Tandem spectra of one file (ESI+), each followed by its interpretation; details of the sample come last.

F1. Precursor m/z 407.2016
[84.081:74] [C5H10N+]
[95.085:24] [C7H11+]
[113.060:39] [C6H9O2+]
[123.080:100] [C8H11O+]
[129.102:23] [C6H13N2O+]
[135.117:27] [C10H15+]
[153.127:14] [C10H17O+]
[171.084:56] [C9H15OS+]
[189.124:25] [C8H17N2O3+]
[219.087:88] [C10H19OS2+]
[254.157:38] [C14H24NOS+]
[267.206:14] [C15H27N2O2+]
[359.200:29] [C17H31N2O4S+ (loss of CH4S)]
[407.202:24] [C18H35N2O4S2+ precursor]
Result: Ion C18H35N2O4S2+, likely [M+H]+ of C18H34N2O4S2; structure open. Likely class: Carboxylic acids and derivatives. tR 4.2 min.
Ranked candidates for C18H34N2O4S2 [M+H]+: CSCCC(CCCCC(=O)NCCCCC(NC(C)=O)C(=O)O)SC (in silico): 12%; something else: 88%

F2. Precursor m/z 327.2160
[60.081:5]
[71.086:1]
[85.028:100] [C4H5O2+]
[86.032:7]
[95.085:1]
[144.102:2]
[165.091:14] [C10H13O2+]
[166.094:2]
[183.102:12] [C10H15O3+]
[184.105:2]
[267.122:13]
[268.126:3]
[273.185:2]
[291.195:2]
Result: Tentative composition C18H31O5+. tR 4.2 min.
Ranked candidates for C18H30O5 [M+H]+: CC(C)C=CC(=O)C(C)CCCC1(C)COC(CC(=O)O)CO1: 30%; CC(C)=CCC(=O)C(C)CCCC1(C)COC(CC(=O)O)CO1: 7%; something else: 63%

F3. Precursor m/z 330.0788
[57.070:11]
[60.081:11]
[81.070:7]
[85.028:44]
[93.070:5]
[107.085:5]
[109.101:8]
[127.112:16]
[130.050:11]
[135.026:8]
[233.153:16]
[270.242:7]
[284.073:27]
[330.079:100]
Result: Losses from the precursor: CH2O2 to 284.073. Tentative formulas, best first: C17H16NO4S+ 0.74; C11H17NNaO9+ 0.20. Top candidate: [M+H]+ of C17H15NO4S. If C17H16NO4S+: fragment formulas: 284.073 C16H14NO2S+, 135.026 C8H7S+, 130.050 C5H8NO3+, 107.085 C8H11+, 93.070 C7H9+, 85.028 C4H5O2+, 81.070 C6H9+, 57.070 C4H9+. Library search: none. tR 4.2 min.

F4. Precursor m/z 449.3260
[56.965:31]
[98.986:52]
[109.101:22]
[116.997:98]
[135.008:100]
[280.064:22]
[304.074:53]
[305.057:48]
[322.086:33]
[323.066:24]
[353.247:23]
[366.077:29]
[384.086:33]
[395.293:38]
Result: Tentative composition C27H45O5+. Some main peaks are unassigned, so the spectrum may be mixed. tR 4.6 min.

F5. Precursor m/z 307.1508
[81.070:21] [C6H9+]
[93.070:9] [C7H9+]
[95.085:6] [C7H11+]
[105.070:10] [C8H9+]
[109.101:6] [C8H13+]
[113.021:100] [C3H6NaO3+]
[121.065:7] [C8H9O+]
[121.101:20] [C9H13+]
[133.101:7] [C10H13+]
[145.101:7] [C11H13+]
[147.117:7] [C11H15+]
[271.169:9]
[289.180:10]
[307.151:60] [C15H24NaO5+ precursor]
Result: Tentative composition C15H24NaO5+. tR 4.9 min.

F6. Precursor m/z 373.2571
[81.070:55] [C6H9+]
[93.070:23] [C7H9+]
[95.085:53] [C7H11+]
[99.044:20] [C5H7O2+]
[107.085:46] [C8H11+]
[109.101:44] [C8H13+]
[121.101:19] [C9H13+]
[123.117:21] [C9H15+]
[133.101:47] [C10H13+]
[135.116:18] [C10H15+]
[171.119:17]
[301.216:63] [C20H29O2+ (loss of H8O4)]
[319.226:46] [C20H31O3+ (loss of 3 H2O)]
[355.188:100]
Result: Ion C20H37O6+, likely [M+H]+ of C20H36O6; structure open. tR 4.9 min.

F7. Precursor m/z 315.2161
[69.070:6] [C5H9+]
[81.070:8] [C6H9+]
[85.028:26] [C4H5O2+]
[93.070:7] [C7H9+]
[95.085:10] [C7H11+]
[105.033:20] [C7H5O+]
[109.101:6] [C8H13+]
[121.101:6] [C9H13+]
[145.101:7] [C11H13+]
[149.060:100] [C9H9O2+]
[151.039:9] [C8H7O3+]
[159.117:6] [C12H15+]
[261.185:27] [C17H25O2+ (loss of 3 H2O)]
[279.196:18] [C17H27O3+ (loss of 2 H2O)]
Result: Tentative composition C17H31O5+. tR 4.9 min.

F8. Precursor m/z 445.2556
[69.070:2] [C5H9+]
[81.070:4] [C6H9+]
[95.086:3] [C7H11+]
[119.086:2] [C9H11+]
[150.894:2]
[179.105:3]
[191.068:22] [C9H12NaO3+]
[191.105:3]
[191.179:2] [C14H23+]
[205.083:2] [C10H14NaO3+]
[205.121:2] [C13H17O2+]
[260.136:2]
[261.146:7] [C14H22NaO3+]
[445.257:100] [C24H38NaO6+ precursor]
Result: Tentative composition C24H38NaO6+. tR 4.9 min.

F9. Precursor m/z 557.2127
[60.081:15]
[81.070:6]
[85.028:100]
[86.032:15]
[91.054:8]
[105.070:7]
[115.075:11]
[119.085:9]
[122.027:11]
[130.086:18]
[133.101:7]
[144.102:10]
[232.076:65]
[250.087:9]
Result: Small ions: 144.102 C7H14NO2+, 133.101 C10H13+, 130.086 C6H12NO2+, 119.085 C9H11+, 115.075 C6H11O2+, 105.070 C8H9+, 91.054 C7H7+, 85.028 C4H5O2+, 81.070 C6H9+, 60.081 C3H10N+. Tentative formulas, best first: C28H33N2O10+ 0.16. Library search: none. tR 4.9 min.

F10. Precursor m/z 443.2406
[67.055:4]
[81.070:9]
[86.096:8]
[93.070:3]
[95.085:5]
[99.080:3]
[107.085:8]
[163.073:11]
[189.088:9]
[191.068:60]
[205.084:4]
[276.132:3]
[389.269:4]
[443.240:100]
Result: Small ions: 107.085 C8H11+, 99.080 C6H11O+, 95.085 C7H11+, 93.070 C7H9+, 86.096 C5H12N+, 81.070 C6H9+, 67.055 C5H7+. Formula: undetermined. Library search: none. tR 5.0 min.

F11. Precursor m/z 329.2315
[81.070:56] [C6H9+]
[84.045:30]
[85.028:100] [C4H5O2+]
[93.070:29] [C7H9+]
[95.086:42] [C7H11+]
[102.055:31]
[109.101:16] [C8H13+]
[121.101:33] [C9H13+]
[123.080:16] [C8H11O+]
[130.050:75]
[148.060:85]
[247.206:26] [C17H27O+ (loss of CH6O4)]
[275.200:90] [C18H27O2+ (loss of 3 H2O)]
[293.210:36] [C18H29O3+ (loss of 2 H2O)]
Result: Tentative composition C18H33O5+. tR 5.1 min.
Ranked candidates for C18H32O5 [M+H]+: CCCCCC1CCCCCC(O)CC(O)C(O)C=CC(=O)O1: 14%; something else: 86%

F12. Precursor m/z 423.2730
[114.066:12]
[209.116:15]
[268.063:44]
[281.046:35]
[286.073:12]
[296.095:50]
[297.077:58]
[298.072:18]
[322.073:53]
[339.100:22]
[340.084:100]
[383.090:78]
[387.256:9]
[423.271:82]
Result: Small ions: 114.066 C4H8N3O+. Formula: undetermined. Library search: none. tR 5.2 min.

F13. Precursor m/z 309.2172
[84.081:10] [C5H10N+]
[85.028:16] [C4H5O2+]
[93.070:2]
[121.101:4] [C9H13+]
[130.086:4] [C6H12NO2+]
[134.096:4] [C9H12N+]
[138.128:9] [C9H16N+]
[204.175:89] [C14H22N+]
[205.178:6]
[209.117:2]
[222.185:5] [C14H24NO+ (loss of C3H5NO2)]
[267.206:33] [C15H27N2O2+ (loss of C2H2O)]
[273.185:6]
[309.216:100] [C17H29N2O3+ precursor]
Result: Ion C17H29N2O3+, likely [M+H]+ of C17H28N2O3; structure open. Likely class: Carboxylic acids and derivatives. tR 5.2 min.
Ranked candidates for C17H28N2O3 [M+H]+: CCCCCc1cccn1CCCCC(NC(C)=O)C(=O)O (in silico): 13%; something else: 87%

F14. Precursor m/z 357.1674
[60.081:11]
[69.070:7] [C5H9+]
[81.070:20] [C6H9+]
[83.086:11] [C6H11+]
[85.028:100] [C4H5O2+]
[93.070:9] [C7H9+]
[95.086:21] [C7H11+]
[107.085:6] [C8H11+]
[135.117:6] [C10H15+]
[137.132:6] [C10H17+]
[140.025:6]
[153.128:6] [C10H17O+]
[297.207:8]
[357.166:62] [C19H26NaO5+ precursor]
Result: Tentative composition C19H26NaO5+. Another ion of the same compound would help confirm this. tR 5.3 min.

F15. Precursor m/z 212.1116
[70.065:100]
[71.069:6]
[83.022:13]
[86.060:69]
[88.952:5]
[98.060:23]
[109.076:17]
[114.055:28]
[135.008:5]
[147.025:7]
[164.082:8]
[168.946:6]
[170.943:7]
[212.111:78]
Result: Small ions: 98.060 C5H8NO+, 86.060 C4H8NO+, 70.065 C4H8N+. Formula: undetermined. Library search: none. tR 5.3 min.

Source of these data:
Source: Homo sapiens
MS platform: Q Exactive
Sample metadata: material: urine; method: C18 RP-UHPLC, positive mode, Q Exactive
Dataset: IIN - Seed Urine Data
